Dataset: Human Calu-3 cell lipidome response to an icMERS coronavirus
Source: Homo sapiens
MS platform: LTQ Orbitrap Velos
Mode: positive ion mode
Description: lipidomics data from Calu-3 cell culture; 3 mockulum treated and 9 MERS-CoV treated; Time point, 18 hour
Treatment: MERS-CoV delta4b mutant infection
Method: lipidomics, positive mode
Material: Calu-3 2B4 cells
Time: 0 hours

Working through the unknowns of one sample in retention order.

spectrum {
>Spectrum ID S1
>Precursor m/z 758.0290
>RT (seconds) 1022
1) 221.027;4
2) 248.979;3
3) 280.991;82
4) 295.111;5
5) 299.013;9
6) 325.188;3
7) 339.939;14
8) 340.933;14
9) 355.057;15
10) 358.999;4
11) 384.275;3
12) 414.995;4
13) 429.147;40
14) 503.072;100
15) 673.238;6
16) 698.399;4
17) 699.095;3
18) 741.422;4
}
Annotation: Likely siloxane background ion. A better scan would help confirm this. Estimated probability 0.93.

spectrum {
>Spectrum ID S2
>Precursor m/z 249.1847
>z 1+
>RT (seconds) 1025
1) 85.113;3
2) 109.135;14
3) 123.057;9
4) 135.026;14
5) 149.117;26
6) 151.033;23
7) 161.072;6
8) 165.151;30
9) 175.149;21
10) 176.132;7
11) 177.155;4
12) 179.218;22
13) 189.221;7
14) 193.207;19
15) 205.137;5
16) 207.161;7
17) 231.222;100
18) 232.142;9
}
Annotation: Composition C16H25O2+; not identified further. A better scan would help confirm this. Some main peaks are unassigned, so the spectrum may be mixed.

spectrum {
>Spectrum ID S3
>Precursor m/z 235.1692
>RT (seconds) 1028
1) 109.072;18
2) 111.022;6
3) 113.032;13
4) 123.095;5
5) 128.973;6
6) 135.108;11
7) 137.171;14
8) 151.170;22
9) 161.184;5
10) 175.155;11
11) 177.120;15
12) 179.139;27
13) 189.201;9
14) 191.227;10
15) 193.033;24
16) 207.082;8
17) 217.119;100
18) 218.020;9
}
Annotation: Ion formula probably C15H23O2+. A better scan would help confirm this. Some main peaks are unassigned, so the spectrum may be mixed.

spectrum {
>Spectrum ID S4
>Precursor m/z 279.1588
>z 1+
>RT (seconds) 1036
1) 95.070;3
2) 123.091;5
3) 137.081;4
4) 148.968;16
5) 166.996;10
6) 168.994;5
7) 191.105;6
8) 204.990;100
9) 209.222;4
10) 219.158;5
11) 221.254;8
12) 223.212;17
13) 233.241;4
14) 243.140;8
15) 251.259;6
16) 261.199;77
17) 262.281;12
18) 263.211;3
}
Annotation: Composition C16H23O4+; not identified further. A better scan would help confirm this. Some main peaks are unassigned, so the spectrum may be mixed.

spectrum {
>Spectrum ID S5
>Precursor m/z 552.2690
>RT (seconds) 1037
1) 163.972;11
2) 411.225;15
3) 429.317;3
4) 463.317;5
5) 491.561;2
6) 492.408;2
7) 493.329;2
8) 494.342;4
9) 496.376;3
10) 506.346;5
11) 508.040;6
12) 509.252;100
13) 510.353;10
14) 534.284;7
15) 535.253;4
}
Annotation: Ion C26H44NNaO8P+, likely [M+Na]+ of C26H44NO8P; structure open. Class: Glycerophospholipids. A better scan would help confirm this. Estimated probability 0.91.
Peak assignments: 163.972: CH4NNaO5P+
Chance of each structure for C26H44NO8P [M+Na]+: CCCCCC=CCC=CCC=CCC=CCCCC(=O)OC(COC=O)COP(=O)(O)OCCN (in silico) 0.13 | CCCCCC=CCC=CCC=CCC=CCCCC(=O)OCC(COP(=O)(O)OCCN)OC=O (in silico) 0.06 | other 0.81

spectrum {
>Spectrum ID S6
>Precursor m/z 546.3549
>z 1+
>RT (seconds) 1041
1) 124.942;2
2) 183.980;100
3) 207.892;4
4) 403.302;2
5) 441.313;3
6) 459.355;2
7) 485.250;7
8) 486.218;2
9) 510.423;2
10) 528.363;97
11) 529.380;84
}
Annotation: Composition C28H53NO7P+; not identified further. A better scan would help confirm this. Some main peaks are unassigned, so the spectrum may be mixed.

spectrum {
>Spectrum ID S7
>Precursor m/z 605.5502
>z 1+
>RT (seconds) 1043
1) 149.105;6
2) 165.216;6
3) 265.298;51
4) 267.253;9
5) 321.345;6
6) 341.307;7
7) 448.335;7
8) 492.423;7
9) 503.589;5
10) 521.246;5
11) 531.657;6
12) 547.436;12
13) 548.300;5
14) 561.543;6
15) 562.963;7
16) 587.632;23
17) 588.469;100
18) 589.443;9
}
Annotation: Composition C39H73O4+; not identified further. A better scan would help confirm this.

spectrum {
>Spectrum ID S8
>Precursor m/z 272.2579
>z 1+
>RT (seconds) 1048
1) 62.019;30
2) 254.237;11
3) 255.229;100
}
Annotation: Composition C16H34NO2+; not identified further.

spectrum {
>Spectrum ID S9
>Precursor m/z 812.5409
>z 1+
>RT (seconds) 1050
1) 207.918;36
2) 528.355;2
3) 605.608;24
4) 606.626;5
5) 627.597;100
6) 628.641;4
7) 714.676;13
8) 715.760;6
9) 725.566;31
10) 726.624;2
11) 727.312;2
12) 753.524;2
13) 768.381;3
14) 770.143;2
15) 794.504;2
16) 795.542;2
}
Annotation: Ion formula probably C44H79NO10P+. A better scan would help confirm this.

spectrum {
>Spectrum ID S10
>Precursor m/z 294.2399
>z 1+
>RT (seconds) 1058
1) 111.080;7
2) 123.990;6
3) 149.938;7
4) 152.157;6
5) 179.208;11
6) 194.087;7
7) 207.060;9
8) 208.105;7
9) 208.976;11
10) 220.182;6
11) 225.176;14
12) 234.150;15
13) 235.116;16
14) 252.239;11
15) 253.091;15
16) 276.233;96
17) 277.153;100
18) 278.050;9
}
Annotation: Composition C16H33NNaO2+; not identified further. This ion alone may not settle the call.

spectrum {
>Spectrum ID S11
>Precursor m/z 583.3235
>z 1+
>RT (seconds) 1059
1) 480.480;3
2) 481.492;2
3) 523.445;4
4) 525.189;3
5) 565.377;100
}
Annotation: Ion formula probably C32H48NaO8+. A better scan would help confirm this. Some main peaks are unassigned, so the spectrum may be mixed.

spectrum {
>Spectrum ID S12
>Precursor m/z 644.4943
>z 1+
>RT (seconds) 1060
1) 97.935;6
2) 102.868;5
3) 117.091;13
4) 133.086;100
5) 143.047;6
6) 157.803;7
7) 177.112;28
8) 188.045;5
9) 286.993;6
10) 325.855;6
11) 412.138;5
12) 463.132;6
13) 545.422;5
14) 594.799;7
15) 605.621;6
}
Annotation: [M+NH4]+ of C32H66O11; a weak lead is CCCCCCCCCCCCOCCOCCOCCOCCOCCOCCOCCOCCOCCOCCO or something close to it. A better scan would help confirm this. Estimated probability 0.53.
Peak assignments: 117.091: C6H13O2+ | 133.086: C6H13O3+ | 177.112: C8H17O4+
Chance of each structure for C32H66O11 [M+NH4]+: CCCCCCCCCCCCOCCOCCOCCOCCOCCOCCOCCOCCOCCOCCO 0.53 | other 0.47

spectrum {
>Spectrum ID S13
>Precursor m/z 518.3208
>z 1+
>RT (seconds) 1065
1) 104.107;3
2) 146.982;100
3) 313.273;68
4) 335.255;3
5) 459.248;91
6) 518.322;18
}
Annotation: Tentatively the lipid LPC 16:0 (C24H50NO7P, [M+Na]+). Estimated probability 0.64.
Peak assignments: 146.982: C2H5NaO4P+ | 313.273: C19H37O3+ | 459.248: C21H41NaO7P+ (C3H9N lost) | 518.322: precursor

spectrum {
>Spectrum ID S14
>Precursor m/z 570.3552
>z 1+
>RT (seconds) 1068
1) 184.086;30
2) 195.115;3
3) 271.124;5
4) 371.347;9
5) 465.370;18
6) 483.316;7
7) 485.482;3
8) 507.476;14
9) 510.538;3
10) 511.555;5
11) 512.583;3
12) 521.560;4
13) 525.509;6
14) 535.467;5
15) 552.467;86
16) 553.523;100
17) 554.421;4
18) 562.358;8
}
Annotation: Ion formula probably C30H53NO7P+. A better scan would help confirm this. Some main peaks are unassigned, so the spectrum may be mixed.

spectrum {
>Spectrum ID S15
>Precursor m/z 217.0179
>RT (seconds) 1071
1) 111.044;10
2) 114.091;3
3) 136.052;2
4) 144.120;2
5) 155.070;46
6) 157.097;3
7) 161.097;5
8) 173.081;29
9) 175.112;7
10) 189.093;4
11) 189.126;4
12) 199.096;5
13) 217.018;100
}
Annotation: By mass alone: 111.044 C6H7O2+.

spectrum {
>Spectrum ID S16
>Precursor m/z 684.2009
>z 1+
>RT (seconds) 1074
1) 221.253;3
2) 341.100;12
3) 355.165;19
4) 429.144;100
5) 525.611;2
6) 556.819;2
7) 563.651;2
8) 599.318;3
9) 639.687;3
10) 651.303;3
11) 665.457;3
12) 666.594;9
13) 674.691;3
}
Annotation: Likely siloxane background ion. A better scan would help confirm this. Estimated probability 0.92.

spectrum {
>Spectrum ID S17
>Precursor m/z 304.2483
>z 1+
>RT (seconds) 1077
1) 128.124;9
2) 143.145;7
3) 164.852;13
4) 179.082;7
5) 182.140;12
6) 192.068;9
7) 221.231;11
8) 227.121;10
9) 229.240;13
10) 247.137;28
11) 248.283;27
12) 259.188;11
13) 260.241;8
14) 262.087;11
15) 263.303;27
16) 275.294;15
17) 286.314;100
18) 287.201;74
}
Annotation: Ion formula probably C16H34NO4+. A better scan would help confirm this. Some main peaks are unassigned, so the spectrum may be mixed.

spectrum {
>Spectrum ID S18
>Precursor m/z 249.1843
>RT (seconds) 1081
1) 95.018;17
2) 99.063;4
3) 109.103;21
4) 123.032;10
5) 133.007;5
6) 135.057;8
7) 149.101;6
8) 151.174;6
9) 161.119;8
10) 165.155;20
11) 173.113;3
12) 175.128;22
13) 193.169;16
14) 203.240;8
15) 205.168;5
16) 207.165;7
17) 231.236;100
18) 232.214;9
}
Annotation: Composition C16H25O2+; not identified further. A better scan would help confirm this. Some main peaks are unassigned, so the spectrum may be mixed.

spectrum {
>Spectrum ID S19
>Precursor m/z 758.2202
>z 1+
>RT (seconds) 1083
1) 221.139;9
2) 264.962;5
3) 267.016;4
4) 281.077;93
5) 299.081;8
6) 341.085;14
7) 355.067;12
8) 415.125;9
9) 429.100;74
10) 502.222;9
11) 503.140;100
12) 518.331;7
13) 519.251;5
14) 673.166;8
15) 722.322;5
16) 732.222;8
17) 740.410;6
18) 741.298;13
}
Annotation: Likely siloxane background ion. A better scan would help confirm this. Estimated probability 0.93.

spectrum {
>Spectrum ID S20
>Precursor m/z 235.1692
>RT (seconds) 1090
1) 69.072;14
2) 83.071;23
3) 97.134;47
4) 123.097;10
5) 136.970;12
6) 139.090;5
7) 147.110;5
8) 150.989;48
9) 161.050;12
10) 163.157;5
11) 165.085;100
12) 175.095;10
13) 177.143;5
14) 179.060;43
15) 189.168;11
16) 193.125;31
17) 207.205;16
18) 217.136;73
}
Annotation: Composition C15H23O2+; not identified further. A better scan would help confirm this. Some main peaks are unassigned, so the spectrum may be mixed.

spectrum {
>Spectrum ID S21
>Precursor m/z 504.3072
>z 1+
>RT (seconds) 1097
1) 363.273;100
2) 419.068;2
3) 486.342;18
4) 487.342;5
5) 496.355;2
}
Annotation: Composition C25H47NO7P+; not identified further. A better scan would help confirm this.

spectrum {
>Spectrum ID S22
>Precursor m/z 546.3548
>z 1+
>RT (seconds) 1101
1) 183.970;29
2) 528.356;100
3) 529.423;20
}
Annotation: Composition C28H53NO7P+; not identified further. A better scan would help confirm this. Some main peaks are unassigned, so the spectrum may be mixed.

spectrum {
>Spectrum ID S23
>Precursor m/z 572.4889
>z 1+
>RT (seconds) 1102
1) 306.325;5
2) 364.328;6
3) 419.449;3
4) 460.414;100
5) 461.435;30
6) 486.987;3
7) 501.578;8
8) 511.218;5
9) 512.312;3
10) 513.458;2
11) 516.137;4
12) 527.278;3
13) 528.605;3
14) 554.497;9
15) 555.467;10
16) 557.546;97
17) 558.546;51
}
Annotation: Ion formula probably C33H66NO6+. A better scan would help confirm this.

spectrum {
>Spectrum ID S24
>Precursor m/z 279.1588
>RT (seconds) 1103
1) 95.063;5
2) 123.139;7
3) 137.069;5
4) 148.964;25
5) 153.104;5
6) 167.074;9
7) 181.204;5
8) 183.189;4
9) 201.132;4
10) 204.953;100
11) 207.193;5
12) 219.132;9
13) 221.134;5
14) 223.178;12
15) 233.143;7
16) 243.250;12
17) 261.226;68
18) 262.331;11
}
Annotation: Composition C16H23O4+; not identified further. A better scan would help confirm this. Some main peaks are unassigned, so the spectrum may be mixed.

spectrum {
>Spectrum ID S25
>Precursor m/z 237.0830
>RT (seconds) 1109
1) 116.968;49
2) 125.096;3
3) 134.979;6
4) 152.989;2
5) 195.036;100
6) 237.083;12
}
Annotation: Likely calcium adduct ion: CaC8H21O3S+. Estimated probability 0.93.
